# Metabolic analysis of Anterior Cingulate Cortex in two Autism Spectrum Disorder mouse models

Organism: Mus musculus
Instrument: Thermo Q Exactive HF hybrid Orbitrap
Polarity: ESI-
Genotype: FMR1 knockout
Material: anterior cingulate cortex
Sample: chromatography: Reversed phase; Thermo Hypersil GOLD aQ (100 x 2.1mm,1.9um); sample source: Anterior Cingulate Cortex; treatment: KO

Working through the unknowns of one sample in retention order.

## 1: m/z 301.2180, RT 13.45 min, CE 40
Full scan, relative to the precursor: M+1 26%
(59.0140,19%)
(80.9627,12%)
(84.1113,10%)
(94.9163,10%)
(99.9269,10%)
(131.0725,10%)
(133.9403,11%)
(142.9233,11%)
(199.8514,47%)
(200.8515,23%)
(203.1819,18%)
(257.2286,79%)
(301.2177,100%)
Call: Tentatively the lipid FA 20:5 (C20H30O2, [M-H]-).

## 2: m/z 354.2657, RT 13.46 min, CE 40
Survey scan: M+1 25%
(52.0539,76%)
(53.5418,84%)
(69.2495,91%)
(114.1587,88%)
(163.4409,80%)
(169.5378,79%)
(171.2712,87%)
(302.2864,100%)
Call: Composition C20H36NO4-; not identified further. A better scan would help confirm this. Some main peaks are unassigned, so the spectrum may be mixed.

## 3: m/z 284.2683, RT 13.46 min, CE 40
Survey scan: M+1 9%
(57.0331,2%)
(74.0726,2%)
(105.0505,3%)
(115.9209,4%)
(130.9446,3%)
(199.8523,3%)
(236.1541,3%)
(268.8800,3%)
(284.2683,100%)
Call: Best ion formula, uncertain: C18H35O2-. What was isolated is the M+1 isotope of that ion.

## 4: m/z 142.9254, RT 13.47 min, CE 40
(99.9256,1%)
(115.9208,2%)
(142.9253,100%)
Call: Best ion formula, uncertain: C3BrN2-.

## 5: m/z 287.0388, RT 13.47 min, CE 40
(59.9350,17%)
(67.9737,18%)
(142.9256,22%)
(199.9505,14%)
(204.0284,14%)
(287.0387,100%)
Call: Reads as inorganic or metal-containing ion. Estimated probability 0.65.

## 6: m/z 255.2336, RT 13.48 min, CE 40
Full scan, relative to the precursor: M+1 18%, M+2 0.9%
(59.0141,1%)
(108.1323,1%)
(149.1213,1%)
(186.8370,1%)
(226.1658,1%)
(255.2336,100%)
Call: Composition C16H31O2-; not identified further.

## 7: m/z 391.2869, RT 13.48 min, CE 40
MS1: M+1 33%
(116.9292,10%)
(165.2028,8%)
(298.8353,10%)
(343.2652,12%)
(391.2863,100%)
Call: C24H39O4-; most likely C24H40O4 as [M-H]-. No structure assigned.

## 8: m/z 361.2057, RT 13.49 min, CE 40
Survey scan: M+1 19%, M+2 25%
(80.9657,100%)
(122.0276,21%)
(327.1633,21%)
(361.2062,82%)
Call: Best ion formula, uncertain: C18H33O5S-. A better scan would help confirm this. Estimated probability 0.69.
Peak assignments: 361.2062 precursor; 80.9657 HO3S-
Candidates for C18H34O5S [M-H]-, with the chance of each: 0.07 9-sulfooctadec-9-enoic acid, CCCCCCCCC=C(CCCCCCCC(=O)O)S(=O)(=O)O; 0.03 8-sulfooctadec-9-enoic acid, CCCCCCCCC=CC(CCCCCCC(=O)O)S(=O)(=O)O; 0.90 something else

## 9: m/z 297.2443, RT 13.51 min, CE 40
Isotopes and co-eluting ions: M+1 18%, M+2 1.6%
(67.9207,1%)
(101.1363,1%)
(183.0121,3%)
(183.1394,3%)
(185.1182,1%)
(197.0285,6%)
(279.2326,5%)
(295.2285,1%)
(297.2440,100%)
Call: Composition C18H33O3-; not identified further.

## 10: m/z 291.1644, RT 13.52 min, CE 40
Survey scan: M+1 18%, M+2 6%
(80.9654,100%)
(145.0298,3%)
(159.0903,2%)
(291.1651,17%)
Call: Best ion formula, uncertain: C14H27O4S-. Estimated probability 0.80.
Peak assignments: 291.1651 precursor; 80.9654 HO3S-

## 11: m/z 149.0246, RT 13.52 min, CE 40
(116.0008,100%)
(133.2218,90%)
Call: Best ion formula, uncertain: C8H5O3-. A better scan would help confirm this. Some main peaks are unassigned, so the spectrum may be mixed.

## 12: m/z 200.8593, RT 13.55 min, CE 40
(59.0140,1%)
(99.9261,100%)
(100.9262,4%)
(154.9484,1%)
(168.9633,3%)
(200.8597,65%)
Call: Reads as inorganic or metal-containing ion. A better scan would help confirm this. Estimated probability 0.78.

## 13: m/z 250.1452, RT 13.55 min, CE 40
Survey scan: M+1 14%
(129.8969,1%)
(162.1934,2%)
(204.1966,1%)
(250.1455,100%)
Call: Best ion formula, uncertain: C14H20NO3-. A better scan would help confirm this.

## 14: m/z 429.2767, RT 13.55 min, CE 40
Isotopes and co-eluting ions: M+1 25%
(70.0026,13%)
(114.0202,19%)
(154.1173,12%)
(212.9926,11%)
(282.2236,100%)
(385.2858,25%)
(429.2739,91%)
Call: Mass differences fit CO2 to 385.2858. Tentative formulas, best first: C25H37N2O4-, score 0.27.

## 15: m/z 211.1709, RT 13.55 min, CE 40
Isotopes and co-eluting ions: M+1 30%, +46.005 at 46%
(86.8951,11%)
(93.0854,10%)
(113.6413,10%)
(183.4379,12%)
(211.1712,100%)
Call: Best ion formula, uncertain: C13H23O2-. A better scan would help confirm this.

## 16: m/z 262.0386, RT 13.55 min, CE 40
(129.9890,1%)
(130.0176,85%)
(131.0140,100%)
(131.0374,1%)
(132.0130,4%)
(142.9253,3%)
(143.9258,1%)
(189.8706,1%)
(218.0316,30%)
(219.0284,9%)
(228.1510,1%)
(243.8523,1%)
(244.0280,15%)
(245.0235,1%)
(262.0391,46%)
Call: Reads as metal adduct ion. Estimated probability 0.60.

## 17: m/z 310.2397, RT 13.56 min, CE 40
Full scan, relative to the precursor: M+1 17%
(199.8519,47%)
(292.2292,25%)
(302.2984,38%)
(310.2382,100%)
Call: Best ion formula, uncertain: C18H32NO3-. A better scan would help confirm this.

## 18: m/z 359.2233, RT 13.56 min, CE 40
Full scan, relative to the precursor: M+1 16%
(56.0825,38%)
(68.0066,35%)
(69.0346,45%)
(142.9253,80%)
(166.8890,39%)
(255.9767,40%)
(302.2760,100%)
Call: Best ion formula, uncertain: C22H31O4-. A better scan would help confirm this. Some main peaks are unassigned, so the spectrum may be mixed.

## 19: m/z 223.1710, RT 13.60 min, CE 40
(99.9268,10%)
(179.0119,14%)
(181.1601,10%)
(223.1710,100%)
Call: Best ion formula, uncertain: C14H23O2-. The spectrum may be mixed.

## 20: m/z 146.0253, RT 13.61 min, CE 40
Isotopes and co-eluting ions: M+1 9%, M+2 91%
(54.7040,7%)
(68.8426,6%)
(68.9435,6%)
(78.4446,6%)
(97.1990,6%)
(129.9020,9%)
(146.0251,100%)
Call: Best ion formula, uncertain: C8H4NO2-. A better scan would help confirm this.

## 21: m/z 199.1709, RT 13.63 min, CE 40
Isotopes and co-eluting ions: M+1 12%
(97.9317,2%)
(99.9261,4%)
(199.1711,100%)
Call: Composition C12H23O2-; not identified further.

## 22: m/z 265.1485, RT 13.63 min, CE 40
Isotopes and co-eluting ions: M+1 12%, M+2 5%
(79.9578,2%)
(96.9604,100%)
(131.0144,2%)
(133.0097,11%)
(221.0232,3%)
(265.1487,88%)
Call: Likely Dodecyl sulfate, CCCCCCCCCCCCOS(=O)(=O)O or a close isomer (C12H26O4S, [M-H]-). Likely class: Organic sulfuric acids and derivatives. Estimated probability 0.72.
Peak assignments: 265.1487 precursor; 96.9604 HO4S-
Candidates for C12H26O4S [M-H]-, with the chance of each: 0.72 Dodecyl sulfate, CCCCCCCCCCCCOS(=O)(=O)O; 0.28 something else
